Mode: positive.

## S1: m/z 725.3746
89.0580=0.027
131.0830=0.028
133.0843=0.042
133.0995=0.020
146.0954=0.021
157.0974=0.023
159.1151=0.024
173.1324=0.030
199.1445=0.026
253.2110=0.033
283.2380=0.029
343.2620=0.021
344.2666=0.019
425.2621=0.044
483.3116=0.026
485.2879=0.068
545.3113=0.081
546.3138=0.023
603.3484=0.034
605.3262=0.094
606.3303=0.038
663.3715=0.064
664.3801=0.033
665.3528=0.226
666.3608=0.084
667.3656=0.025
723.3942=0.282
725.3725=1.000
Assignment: Losses from the precursor: C2H4O2 to 665.3528, C6H12O6 to 545.3113. Fragments with one fitting formula: 159.1151 C12H15+, 146.0954 C10H12N+, 133.0995 C10H13+. Elutes at 392 s.

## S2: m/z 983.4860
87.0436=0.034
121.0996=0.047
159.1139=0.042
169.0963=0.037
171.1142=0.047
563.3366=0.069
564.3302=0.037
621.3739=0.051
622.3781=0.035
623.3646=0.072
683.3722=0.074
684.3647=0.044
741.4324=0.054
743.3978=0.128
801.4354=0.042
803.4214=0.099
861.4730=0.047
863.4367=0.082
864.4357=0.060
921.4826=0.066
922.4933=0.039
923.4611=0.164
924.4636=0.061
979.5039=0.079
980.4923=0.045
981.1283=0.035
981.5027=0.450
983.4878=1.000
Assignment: Losses from the precursor: C2H4O2 to 923.4611, C6H12O6 to 803.4214. Fragments with one fitting formula: 121.0996 C9H13+, 87.0436 C4H7O2+. Elutes at 392 s.

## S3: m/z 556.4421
79.0527=0.065 C6H7+
86.0573=0.102
87.0430=0.129 C4H7O2+
89.0584=0.407 C4H9O2+
97.1016=0.082
103.0393=0.074
103.0771=0.067
109.1014=0.067
133.0838=0.403 C6H13O3+
144.0745=0.077
149.1324=0.079
177.1121=0.115
189.1592=0.074
221.1395=0.089 C13H19NO2+•
257.2238=0.101 C19H29+
257.2447=0.127 C16H33O2+
311.2024=0.084 C14H31O7+
317.2441=0.095
318.2589=0.074
371.2249=0.067 C16H35O9+
379.2878=0.082
494.2748=0.095
539.4121=0.683 C28H59O9+ (NH3 lost)
540.4138=0.263
541.4180=0.071
553.3011=0.288
554.3005=0.220
556.4401=1.000 C28H62NO9+ (precursor)
Assignment: Ion C28H62NO9+, likely [M+NH4]+ of C28H58O9; structure open. A better scan would help confirm this. Elutes at 392 s.
Possible structures for C28H58O9 [M+NH4]+ (probability): Octaethylene glycol monododecyl ether, CCCCCCCCCCCCOCCOCCOCCOCCOCCOCCOCCOCCO (38%); other (62%)

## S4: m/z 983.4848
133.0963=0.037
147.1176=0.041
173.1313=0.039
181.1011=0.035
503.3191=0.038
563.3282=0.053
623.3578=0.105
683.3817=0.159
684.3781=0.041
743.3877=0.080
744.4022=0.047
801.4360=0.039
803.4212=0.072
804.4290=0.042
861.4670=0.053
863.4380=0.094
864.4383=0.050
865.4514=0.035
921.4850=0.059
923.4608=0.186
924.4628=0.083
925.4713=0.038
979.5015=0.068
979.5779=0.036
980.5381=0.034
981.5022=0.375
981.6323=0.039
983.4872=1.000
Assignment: Losses from the precursor: C2H4O2 to 923.4608, C6H12O6 to 803.4212. Fragments with one fitting formula: 173.1313 C13H17+, 133.0963 C5H13N2O2+. Elutes at 393 s.

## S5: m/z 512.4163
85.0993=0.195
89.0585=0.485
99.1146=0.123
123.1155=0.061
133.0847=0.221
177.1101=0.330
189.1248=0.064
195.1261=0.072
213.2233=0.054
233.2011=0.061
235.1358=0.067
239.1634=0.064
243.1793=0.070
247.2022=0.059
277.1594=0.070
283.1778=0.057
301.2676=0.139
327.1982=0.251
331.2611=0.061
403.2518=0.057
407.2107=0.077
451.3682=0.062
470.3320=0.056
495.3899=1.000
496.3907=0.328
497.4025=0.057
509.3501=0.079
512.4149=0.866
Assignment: Fragments with one fitting formula: 133.0847 C6H13O3+, 123.1155 C9H15+, 89.0585 C4H9O2+. Often a marker: 133.0847 (polyethylene glycol unit), 89.0585 (polyethylene glycol unit); isomers are possible. Elutes at 393 s.

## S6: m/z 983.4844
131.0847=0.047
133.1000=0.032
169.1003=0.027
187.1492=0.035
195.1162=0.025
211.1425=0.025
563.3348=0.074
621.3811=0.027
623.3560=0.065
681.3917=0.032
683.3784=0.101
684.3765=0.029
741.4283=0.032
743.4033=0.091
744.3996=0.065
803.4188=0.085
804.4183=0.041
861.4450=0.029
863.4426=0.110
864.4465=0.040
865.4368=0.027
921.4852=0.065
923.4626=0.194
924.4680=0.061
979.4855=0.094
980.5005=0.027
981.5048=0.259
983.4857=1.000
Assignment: Losses from the precursor: C6H12O6 to 803.4188. Fragments with one fitting formula: 169.1003 C13H13+, 133.1000 C10H13+, 131.0847 C10H11+. Elutes at 394 s.

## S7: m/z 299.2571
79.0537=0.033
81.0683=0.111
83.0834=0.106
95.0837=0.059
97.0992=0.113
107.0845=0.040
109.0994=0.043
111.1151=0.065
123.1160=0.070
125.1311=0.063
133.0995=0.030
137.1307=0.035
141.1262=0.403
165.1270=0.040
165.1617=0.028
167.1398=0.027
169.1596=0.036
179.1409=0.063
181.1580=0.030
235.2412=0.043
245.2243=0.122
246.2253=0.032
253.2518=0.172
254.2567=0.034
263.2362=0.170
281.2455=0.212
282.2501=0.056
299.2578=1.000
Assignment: Losses from the precursor: H2O to 281.2455, CH2O2 to 253.2518, 3 H2O to 245.2243, CH2O2 + H2O to 235.2412. Fragments with one fitting formula: 165.1617 C12H21+, 141.1262 C9H17O+, 137.1307 C10H17+, 125.1311 C9H17+, 123.1160 C9H15+, 79.0537 C6H7+. Elutes at 394 s.

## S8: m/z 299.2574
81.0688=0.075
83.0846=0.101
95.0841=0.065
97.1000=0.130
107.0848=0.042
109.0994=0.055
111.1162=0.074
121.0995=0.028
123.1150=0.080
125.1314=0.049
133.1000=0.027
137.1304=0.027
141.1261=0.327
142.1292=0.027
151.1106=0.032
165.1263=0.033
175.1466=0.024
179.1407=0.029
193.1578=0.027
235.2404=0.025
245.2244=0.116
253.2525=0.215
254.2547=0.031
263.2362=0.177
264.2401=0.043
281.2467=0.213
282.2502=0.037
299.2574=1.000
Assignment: Losses from the precursor: H2O to 281.2467, 2 H2O to 263.2362, 3 H2O to 245.2244. Fragments with one fitting formula: 141.1261 C9H17O+, 125.1314 C9H17+, 123.1150 C9H15+, 111.1162 C8H15+, 97.1000 C7H13+, 95.0841 C7H11+, 83.0846 C6H11+, 81.0688 C6H9+. Elutes at 395 s.

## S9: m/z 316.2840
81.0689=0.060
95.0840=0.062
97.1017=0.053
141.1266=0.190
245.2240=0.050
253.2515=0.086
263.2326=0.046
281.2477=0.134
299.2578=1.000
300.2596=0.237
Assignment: Tentative composition C18H38NO3+. Another ion of the same compound would help confirm this. Elutes at 395 s.

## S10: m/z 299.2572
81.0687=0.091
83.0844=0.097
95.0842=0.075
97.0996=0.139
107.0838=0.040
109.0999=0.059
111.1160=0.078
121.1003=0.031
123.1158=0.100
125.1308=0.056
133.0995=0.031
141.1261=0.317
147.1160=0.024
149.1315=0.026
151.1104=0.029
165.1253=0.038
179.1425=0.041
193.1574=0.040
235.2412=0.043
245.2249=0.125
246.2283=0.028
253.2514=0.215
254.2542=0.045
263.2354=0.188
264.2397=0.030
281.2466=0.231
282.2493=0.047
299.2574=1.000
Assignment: Losses from the precursor: 2 H2O to 263.2354, CH2O2 to 253.2514, 3 H2O to 245.2249, CH2O2 + H2O to 235.2412. Fragments with one fitting formula: 141.1261 C9H17O+, 125.1308 C9H17+, 123.1158 C9H15+, 111.1160 C8H15+, 109.0999 C8H13+, 97.0996 C7H13+, 95.0842 C7H11+, 83.0844 C6H11+, 81.0687 C6H9+. Elutes at 397 s.

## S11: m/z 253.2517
81.0674=0.208
83.0842=0.120 C6H11+
85.1004=0.025 C6H13+
95.0844=0.122 C7H11+
97.1003=0.044 C7H13+
109.0993=0.062 C8H13+
111.1166=0.027 C8H15+
123.1143=0.144
125.1362=0.029
137.1297=0.026
141.1257=0.599 C9H17O+
142.1305=0.051
169.1585=0.062
179.1765=0.029
235.2399=0.200 C17H31+ (H2O lost)
253.2513=1.000 C17H33O+ (precursor)
Assignment: Ion C17H33O+, likely [M+H]+ of C17H32O; structure open. A better scan would help confirm this. Elutes at 397 s.
Possible structures for C17H32O [M+H]+ (probability): heptadec-16-en-7-one, C=CCCCCCCCCC(=O)CCCCCC (13%); Siphonarienone, CCCC(C)CC(C)CC(C)C=C(C)C(=O)CC (11%); heptadec-6-en-2-one, CCCCCCCCCCC=CCCCC(C)=O (4%); 1,16-Heptadecadien-3-one, C=CCCCCCCCCCCCCC(=O)CC (4%); other (68%)

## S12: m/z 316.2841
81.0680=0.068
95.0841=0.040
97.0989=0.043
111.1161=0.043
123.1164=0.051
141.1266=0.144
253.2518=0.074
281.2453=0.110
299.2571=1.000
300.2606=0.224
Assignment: Tentative composition C18H38NO3+. Another ion of the same compound would help confirm this. Elutes at 397 s.

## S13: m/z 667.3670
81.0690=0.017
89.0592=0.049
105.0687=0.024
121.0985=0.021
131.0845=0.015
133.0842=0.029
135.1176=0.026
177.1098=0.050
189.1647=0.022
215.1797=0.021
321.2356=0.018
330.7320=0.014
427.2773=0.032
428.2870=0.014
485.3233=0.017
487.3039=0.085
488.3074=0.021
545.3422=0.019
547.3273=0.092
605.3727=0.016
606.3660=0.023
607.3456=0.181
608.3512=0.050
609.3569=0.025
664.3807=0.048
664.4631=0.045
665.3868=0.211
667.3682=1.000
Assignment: Losses from the precursor: C6H12O6 to 487.3039. Fragments with one fitting formula: 131.0845 C10H11+, 105.0687 C8H9+, 89.0592 C4H9O2+, 81.0690 C6H9+. Often a marker: 89.0592 (polyethylene glycol unit); isomers are possible. Elutes at 397 s.

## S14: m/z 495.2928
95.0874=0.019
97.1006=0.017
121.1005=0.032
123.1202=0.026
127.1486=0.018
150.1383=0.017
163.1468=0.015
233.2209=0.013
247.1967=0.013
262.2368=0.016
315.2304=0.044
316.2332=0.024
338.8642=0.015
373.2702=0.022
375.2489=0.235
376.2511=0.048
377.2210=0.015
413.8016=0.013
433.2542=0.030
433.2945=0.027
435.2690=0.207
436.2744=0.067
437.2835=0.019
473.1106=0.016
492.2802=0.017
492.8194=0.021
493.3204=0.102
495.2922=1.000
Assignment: Losses from the precursor: C2H4O2 to 435.2690. Fragments with one fitting formula: 163.1468 C12H19+, 121.1005 C9H13+, 97.1006 C7H13+. Elutes at 397 s.

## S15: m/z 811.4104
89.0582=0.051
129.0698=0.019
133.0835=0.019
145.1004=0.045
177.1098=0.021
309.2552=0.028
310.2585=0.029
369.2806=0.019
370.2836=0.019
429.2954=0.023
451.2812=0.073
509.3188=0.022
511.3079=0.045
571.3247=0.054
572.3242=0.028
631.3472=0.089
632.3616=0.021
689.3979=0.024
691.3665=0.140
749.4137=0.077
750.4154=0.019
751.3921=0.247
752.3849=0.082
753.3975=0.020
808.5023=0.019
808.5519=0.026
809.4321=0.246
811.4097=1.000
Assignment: Losses from the precursor: C6H12O6 to 631.3472. Fragments with one fitting formula: 145.1004 C11H13+, 89.0582 C4H9O2+. Often a marker: 89.0582 (polyethylene glycol unit); isomers are possible. Elutes at 398 s.

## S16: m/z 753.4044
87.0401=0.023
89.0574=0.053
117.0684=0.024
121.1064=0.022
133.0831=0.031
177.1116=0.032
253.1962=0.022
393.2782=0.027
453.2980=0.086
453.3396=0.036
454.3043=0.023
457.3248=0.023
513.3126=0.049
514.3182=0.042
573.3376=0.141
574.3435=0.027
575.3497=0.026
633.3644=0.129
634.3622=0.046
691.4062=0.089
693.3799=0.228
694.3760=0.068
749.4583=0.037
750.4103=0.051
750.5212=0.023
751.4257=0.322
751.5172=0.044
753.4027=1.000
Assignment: Losses from the precursor: C2H4O2 to 693.3799, C6H12O6 to 573.3376. Fragments with one fitting formula: 117.0684 C9H9+. Elutes at 398 s.

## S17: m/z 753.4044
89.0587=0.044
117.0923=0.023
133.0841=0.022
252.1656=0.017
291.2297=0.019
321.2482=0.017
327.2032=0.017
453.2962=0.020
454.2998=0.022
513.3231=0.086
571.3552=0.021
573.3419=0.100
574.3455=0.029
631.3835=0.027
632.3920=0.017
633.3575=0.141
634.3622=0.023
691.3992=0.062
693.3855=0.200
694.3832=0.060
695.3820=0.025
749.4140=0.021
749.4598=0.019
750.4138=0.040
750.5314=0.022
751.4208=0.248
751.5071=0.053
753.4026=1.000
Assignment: Fragments with one fitting formula: 89.0587 C4H9O2+. Often a marker: 89.0587 (polyethylene glycol unit); isomers are possible. Elutes at 398 s.

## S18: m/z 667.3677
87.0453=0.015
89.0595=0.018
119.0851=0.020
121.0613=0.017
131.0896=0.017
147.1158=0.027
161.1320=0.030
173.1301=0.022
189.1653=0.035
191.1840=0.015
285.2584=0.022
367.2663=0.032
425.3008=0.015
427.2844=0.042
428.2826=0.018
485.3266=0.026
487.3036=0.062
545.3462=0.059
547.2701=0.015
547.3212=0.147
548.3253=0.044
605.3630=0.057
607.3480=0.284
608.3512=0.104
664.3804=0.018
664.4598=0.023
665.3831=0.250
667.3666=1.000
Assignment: Losses from the precursor: C6H12O6 to 487.3036. Fragments with one fitting formula: 147.1158 C11H15+, 119.0851 C9H11+, 89.0595 C4H9O2+. Elutes at 398 s.

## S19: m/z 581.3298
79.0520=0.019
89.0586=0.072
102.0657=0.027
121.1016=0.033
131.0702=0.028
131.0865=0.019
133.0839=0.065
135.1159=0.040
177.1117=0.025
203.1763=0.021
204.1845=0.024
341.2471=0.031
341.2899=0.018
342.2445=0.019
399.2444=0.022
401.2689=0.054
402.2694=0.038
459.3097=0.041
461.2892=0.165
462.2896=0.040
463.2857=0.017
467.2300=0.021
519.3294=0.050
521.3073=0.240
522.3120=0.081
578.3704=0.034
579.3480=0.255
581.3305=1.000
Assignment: Losses from the precursor: C2H4O2 to 521.3073. Fragments with one fitting formula: 135.1159 C10H15+, 89.0586 C4H9O2+. Often a marker: 89.0586 (polyethylene glycol unit); isomers are possible. Elutes at 399 s.

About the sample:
Source: Homo sapiens
Instrument: maXis impact HD
Preparation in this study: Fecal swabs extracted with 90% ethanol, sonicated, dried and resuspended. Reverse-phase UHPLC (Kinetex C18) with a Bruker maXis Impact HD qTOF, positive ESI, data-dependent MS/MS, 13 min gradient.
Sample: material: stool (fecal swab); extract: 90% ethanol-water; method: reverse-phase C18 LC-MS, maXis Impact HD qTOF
Data set: American Gut Phase 1 - Metabolomics
